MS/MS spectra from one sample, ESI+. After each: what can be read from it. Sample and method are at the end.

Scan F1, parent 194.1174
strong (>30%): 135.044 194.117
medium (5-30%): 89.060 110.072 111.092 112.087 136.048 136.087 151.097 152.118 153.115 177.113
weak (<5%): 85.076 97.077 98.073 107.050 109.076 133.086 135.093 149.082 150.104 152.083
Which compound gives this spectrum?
Best ion formula, uncertain: C11H16NO2+. This scan alone may not settle the call. Estimated probability 0.89. RT 7.2 min.
Annotated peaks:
  107.050: C7H7O+ loss of C4H9NO
  135.044: C8H7O2+ loss of C3H9N
  194.117: precursor

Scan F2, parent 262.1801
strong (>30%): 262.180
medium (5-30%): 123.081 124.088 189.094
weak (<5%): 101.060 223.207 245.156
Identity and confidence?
Best ion formula, uncertain: C16H24NO2+. Estimated probability 0.66. RT 7.2 min.
Annotated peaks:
  101.060: C5H9O2+ loss of C11H15N
  262.180: precursor

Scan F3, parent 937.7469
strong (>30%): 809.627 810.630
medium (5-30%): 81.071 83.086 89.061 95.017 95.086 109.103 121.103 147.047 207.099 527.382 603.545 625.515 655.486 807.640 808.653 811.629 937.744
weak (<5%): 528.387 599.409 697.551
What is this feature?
Best ion formula, uncertain: C57H102NaO8+. RT 7.2 min.
Annotated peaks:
  81.071: C6H9+
  83.086: C6H11+
  95.086: C7H11+
  207.099: C10H16NaO3+
  625.515: C39H70NaO4+
  808.653: C50H89NaO6+•
  809.627: C49H86NaO7+ loss of C8H16O
  937.744: precursor

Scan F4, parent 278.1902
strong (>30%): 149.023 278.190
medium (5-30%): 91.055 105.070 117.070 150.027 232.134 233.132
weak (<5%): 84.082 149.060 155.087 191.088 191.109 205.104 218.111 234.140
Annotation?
Composition C20H24N+; not identified further. Some main peaks are unassigned, so the spectrum may be mixed. RT 7.2 min.

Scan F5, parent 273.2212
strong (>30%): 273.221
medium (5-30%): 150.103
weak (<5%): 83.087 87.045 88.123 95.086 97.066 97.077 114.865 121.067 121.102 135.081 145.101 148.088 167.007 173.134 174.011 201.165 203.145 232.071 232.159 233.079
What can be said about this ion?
Best ion formula, uncertain: C19H29O+. This scan alone may not settle the call. RT 7.0 min.

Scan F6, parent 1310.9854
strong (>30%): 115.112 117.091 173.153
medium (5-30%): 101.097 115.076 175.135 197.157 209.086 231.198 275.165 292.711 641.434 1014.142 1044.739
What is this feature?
Fragments with one fitting formula: 117.091 C6H13O2+, 115.112 C7H15O+. RT 7.0 min.

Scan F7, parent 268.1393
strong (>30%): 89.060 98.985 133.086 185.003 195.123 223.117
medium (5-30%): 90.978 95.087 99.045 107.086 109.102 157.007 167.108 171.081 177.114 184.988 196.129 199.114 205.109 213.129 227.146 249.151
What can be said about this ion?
Best ion formula, uncertain: C10H22NO7+. This spectrum alone may not be enough to confirm it. Estimated probability 0.80. RT 7.1 min.
Annotated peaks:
  89.060: C4H9O2+ loss of C6H13NO5
  95.087: C7H11+ loss of C3H11NO7
  107.086: C8H11+ loss of C2H11NO7
  133.086: C6H13O3+ loss of C4H9NO4
  195.123: C8H19O5+ loss of C2H3NO2
  223.117: C9H19O6+ loss of CH3NO

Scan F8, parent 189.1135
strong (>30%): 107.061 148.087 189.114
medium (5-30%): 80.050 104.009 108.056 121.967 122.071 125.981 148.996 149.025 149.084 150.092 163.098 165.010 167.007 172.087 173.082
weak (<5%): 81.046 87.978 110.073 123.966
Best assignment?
Best ion formula, uncertain: C10H13N4+. Estimated probability 0.88. RT 7.2 min.
Annotated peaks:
  80.050: C5H6N+ loss of C5H7N3
  107.061: C6H7N2+ loss of C4H6N2
  108.056: C5H6N3+ loss of C5H7N
  122.071: C6H8N3+ loss of C4H5N
  148.087: C8H10N3+ loss of C2H3N
  163.098: C8H11N4+ loss of C2H2
  172.087: C10H10N3+ loss of NH3
  173.082: C9H9N4+ loss of CH4
  189.114: precursor

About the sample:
Source given for the study: environmental samples
MS platform: Q-Exactive
Preparation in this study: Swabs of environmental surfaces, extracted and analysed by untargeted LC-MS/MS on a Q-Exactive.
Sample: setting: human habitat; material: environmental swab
Data set: MS Human Habitat Group 2
Accession: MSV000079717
